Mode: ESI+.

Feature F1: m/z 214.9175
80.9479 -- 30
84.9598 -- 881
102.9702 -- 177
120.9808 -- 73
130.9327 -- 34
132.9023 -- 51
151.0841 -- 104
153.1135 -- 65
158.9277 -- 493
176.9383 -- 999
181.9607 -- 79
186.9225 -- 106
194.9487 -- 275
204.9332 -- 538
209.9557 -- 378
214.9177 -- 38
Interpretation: Likely inorganic or metal-containing ion. Observed at 36 s.

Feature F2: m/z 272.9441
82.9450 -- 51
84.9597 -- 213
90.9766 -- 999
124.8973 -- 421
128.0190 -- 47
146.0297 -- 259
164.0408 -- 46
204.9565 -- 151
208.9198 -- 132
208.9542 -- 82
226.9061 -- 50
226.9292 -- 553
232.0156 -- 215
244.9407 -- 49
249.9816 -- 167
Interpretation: Likely inorganic or metal-containing ion. Observed at 37 s.

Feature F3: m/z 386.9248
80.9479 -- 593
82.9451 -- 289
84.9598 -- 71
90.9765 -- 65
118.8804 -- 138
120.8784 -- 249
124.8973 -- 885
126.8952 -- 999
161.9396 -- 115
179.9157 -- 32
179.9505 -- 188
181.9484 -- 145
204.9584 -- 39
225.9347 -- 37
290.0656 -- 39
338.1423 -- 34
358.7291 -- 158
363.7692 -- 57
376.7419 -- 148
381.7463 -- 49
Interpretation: Likely inorganic or metal-containing ion. Observed at 37 s.

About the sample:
Source given for the study: environmental samples
Instrument: Q Exactive
Method: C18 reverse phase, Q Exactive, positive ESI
Extract: solid phase extraction (PPL), methanol
Material: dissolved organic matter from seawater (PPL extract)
Title: Lab ETNP 2017 and 2018
